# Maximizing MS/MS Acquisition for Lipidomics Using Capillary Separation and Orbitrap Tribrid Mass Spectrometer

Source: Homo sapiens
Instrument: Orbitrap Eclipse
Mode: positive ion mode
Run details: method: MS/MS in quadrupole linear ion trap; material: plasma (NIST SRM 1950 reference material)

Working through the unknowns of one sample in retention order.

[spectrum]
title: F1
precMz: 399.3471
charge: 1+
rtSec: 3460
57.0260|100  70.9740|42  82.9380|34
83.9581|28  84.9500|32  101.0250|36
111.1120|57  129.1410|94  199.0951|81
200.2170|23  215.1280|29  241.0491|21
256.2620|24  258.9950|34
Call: Tentative composition C24H47O4+. Some main peaks are unassigned, so the spectrum may be mixed.

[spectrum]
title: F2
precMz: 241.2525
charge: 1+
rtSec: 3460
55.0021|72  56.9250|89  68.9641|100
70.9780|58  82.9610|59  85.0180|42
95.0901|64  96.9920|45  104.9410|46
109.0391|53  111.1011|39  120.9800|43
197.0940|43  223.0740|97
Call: Tentative composition C16H33O+. Some main peaks are unassigned, so the spectrum may be mixed.

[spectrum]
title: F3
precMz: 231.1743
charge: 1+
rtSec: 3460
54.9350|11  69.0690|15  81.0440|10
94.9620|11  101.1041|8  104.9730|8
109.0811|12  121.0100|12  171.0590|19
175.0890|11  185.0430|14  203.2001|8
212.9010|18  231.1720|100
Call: Unknown.

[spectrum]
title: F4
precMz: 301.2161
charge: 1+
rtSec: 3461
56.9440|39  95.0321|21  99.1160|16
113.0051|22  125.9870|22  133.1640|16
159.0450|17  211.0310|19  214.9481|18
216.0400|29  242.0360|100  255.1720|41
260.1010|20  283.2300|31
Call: Tentative composition C20H29O2+. Some main peaks are unassigned, so the spectrum may be mixed.

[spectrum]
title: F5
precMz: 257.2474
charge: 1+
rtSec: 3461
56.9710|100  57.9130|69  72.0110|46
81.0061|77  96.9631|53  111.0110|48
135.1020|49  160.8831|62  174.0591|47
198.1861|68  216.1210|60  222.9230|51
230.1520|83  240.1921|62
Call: Tentative composition C16H33O2+. Some main peaks are unassigned, so the spectrum may be mixed.

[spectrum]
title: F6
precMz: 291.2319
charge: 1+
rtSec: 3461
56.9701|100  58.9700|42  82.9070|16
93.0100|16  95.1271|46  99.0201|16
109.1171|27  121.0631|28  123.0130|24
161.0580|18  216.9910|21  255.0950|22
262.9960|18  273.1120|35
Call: Tentative composition C19H31O2+. A better scan would help confirm this. Some main peaks are unassigned, so the spectrum may be mixed.

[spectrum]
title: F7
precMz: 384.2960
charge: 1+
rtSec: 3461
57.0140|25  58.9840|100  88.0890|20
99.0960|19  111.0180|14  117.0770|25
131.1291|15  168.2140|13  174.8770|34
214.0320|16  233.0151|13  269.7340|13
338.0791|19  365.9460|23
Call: Unknown.

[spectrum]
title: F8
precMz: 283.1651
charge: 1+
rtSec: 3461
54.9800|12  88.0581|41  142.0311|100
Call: Tentative composition C14H23N2O4+. A better scan would help confirm this. Some main peaks are unassigned, so the spectrum may be mixed.

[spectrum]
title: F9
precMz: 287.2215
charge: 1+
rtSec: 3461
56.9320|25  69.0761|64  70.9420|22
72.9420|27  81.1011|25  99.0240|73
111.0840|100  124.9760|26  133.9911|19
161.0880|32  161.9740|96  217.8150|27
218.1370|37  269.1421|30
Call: Tentative composition C16H31O4+. Some main peaks are unassigned, so the spectrum may be mixed.

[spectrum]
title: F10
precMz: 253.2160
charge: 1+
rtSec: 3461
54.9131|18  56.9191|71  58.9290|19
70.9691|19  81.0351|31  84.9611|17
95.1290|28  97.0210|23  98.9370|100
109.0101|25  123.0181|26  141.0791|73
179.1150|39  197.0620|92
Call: Not annotated.

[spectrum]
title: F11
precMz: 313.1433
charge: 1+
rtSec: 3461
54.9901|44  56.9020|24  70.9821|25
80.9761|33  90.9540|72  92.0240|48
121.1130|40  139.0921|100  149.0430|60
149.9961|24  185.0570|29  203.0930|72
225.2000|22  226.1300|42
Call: Unassigned.

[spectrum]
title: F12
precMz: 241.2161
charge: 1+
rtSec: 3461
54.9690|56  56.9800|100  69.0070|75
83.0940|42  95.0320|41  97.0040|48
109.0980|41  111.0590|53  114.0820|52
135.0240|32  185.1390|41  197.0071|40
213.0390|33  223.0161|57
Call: Tentative composition C15H29O2+. Some main peaks are unassigned, so the spectrum may be mixed.

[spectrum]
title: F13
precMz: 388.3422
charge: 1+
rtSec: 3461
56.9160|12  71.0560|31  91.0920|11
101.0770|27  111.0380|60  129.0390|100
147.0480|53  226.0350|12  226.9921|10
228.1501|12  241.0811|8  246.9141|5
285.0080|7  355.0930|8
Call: Tentative composition C22H46NO4+. A better scan would help confirm this. Some main peaks are unassigned, so the spectrum may be mixed.

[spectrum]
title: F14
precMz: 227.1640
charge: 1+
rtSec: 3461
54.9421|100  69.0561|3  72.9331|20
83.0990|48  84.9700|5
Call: Ion formula C13H23O3+; adduct and structure open. A better scan would help confirm this. Some main peaks are unassigned, so the spectrum may be mixed.

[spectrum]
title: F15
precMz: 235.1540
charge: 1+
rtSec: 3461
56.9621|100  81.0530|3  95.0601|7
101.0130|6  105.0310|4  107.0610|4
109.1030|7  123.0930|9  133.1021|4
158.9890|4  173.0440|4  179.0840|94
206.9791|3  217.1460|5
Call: Ion formula C11H23O5+; adduct and structure open. A better scan would help confirm this.

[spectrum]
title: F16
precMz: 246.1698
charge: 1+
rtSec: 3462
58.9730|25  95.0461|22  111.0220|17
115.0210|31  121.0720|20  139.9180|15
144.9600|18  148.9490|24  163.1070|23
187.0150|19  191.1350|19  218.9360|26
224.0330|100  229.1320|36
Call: Tentative composition C12H24NO4+. Some main peaks are unassigned, so the spectrum may be mixed.

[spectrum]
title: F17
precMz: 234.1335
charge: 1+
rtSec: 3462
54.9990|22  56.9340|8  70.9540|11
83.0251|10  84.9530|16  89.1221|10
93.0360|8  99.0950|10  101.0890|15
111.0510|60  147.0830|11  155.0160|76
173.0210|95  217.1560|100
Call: Tentative composition C10H20NO5+. Some main peaks are unassigned, so the spectrum may be mixed.

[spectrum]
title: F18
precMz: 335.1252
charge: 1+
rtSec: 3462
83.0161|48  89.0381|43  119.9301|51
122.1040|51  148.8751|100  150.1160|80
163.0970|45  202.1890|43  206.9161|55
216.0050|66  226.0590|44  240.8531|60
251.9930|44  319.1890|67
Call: Unassigned.

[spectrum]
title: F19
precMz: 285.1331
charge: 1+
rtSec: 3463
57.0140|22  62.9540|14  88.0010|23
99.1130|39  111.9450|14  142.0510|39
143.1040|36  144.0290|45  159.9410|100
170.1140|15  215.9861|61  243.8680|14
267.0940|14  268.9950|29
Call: Unknown.

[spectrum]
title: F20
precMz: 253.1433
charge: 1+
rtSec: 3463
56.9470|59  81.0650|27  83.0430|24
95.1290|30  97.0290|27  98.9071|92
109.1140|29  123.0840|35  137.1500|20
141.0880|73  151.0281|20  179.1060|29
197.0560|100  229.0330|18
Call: Tentative composition C14H21O4+. Some main peaks are unassigned, so the spectrum may be mixed.

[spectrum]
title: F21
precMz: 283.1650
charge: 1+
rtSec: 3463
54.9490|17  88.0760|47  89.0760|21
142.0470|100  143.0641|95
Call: Tentative composition C14H23N2O4+. A better scan would help confirm this. Some main peaks are unassigned, so the spectrum may be mixed.

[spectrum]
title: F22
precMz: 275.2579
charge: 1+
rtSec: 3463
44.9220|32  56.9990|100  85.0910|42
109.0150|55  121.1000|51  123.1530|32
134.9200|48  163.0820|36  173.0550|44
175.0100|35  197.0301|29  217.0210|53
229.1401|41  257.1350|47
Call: Unassigned.

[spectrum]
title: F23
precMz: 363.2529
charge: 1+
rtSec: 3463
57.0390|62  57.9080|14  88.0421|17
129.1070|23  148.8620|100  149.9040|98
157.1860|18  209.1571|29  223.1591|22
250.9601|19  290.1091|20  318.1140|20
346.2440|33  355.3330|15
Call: Tentative composition C22H35O4+. Some main peaks are unassigned, so the spectrum may be mixed.

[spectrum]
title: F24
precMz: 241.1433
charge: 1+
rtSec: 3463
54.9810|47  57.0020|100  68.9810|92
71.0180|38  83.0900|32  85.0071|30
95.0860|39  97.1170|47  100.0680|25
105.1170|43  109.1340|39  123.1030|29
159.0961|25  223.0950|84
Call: Mass differences fit C6H10O4 to 95.0860.

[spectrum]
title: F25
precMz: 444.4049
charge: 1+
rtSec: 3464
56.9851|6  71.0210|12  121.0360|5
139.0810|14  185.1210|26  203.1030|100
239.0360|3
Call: Ion formula C26H54NO4+; adduct and structure open. A better scan would help confirm this. Some main peaks are unassigned, so the spectrum may be mixed.

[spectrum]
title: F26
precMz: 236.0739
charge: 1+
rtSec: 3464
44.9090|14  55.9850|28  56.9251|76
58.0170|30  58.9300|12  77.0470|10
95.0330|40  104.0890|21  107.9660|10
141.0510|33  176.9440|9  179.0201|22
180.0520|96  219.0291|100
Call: Not annotated.

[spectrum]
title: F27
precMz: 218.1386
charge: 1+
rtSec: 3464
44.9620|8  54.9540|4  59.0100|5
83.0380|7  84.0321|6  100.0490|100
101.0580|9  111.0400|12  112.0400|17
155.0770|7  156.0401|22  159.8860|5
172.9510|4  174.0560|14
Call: Ion formula C10H20NO4+; adduct and structure open. A better scan would help confirm this. Some main peaks are unassigned, so the spectrum may be mixed.

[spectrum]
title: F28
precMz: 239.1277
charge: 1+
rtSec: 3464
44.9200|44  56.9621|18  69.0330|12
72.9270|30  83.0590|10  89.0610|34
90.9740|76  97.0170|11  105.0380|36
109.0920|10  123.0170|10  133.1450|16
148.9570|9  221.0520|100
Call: Ion formula C13H19O4+; adduct and structure open. A better scan would help confirm this. Some main peaks are unassigned, so the spectrum may be mixed.

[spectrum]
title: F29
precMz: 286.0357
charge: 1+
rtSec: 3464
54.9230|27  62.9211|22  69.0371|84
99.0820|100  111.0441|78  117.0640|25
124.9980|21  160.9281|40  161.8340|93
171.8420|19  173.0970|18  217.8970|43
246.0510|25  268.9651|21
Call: Unknown.
